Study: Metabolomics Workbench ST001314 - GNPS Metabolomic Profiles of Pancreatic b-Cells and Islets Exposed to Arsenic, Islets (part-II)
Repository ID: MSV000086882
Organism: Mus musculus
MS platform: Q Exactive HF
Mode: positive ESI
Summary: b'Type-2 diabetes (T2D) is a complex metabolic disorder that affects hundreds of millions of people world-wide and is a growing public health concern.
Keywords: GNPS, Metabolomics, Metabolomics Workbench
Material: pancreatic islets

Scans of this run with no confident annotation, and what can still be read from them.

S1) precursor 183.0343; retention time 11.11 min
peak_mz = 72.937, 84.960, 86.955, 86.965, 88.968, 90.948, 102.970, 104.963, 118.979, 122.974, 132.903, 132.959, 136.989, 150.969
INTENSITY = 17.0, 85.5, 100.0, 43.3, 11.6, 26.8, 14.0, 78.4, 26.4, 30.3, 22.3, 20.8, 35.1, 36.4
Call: Likely inorganic or metal-containing ion. (p = 0.80)

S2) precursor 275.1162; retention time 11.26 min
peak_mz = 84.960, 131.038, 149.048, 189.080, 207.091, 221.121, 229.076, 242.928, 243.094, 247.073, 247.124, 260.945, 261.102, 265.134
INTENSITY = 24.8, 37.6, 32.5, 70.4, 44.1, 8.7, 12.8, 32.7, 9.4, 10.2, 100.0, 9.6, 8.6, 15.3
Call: Reads as calcium adduct ion (CaC11H23O5+). (p = 0.63)

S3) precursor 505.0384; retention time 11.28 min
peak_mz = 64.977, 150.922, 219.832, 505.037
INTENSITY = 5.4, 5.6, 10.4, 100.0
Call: The ion is C24H18NaO7S2+. Another ion of the same compound would help confirm this.
